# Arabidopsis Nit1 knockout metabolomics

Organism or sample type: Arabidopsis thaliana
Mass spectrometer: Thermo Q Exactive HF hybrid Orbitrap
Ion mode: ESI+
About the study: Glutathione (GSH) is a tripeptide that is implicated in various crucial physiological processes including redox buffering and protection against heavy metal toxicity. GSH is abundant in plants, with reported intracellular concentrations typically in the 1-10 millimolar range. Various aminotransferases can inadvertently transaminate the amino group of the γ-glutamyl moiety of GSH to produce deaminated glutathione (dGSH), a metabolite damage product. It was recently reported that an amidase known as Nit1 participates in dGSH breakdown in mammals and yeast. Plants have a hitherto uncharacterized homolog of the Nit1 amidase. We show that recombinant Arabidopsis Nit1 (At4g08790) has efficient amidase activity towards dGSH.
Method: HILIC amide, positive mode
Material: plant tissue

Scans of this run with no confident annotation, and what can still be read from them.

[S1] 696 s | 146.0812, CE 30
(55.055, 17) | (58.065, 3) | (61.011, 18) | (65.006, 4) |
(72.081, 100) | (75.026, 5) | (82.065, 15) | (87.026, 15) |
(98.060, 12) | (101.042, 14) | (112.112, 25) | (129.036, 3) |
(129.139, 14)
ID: Ion C6H12NO3+, likely [M+H]+ of C6H11NO3; structure open. The spectrum may be mixed.
Annotated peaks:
55.055: C4H7+ (C2H5NO3 lost)
72.081: C4H10N+ (C2H2O3 lost)
82.065: C5H8N+ (CH2O2 + H2O lost)
98.060: C5H8NO+ (CH4O2 lost)
Ranked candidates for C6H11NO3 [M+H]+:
7% 2-formamido-3-methylbutanoic acid, CC(C)C(NC=O)C(=O)O
5% 3-amino-4-methyl-2-oxopentanoic acid, CC(C)C(N)C(=O)C(=O)O
4% N-Isobutyrylglycine, CC(C)C(=O)NCC(=O)O
84% other

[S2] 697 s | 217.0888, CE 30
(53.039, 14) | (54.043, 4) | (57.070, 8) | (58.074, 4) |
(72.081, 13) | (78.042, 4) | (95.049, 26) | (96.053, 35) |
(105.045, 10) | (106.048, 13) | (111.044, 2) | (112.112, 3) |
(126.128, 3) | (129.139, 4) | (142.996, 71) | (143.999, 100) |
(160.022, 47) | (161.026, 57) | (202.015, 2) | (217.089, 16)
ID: Likely magnesium adduct ion: MgC4H16N3O4Na+.

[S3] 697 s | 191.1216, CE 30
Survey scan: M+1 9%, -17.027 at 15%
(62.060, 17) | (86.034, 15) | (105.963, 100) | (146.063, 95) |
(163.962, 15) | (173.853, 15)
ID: Reads as inorganic or metal-containing ion. A better scan would help confirm this.
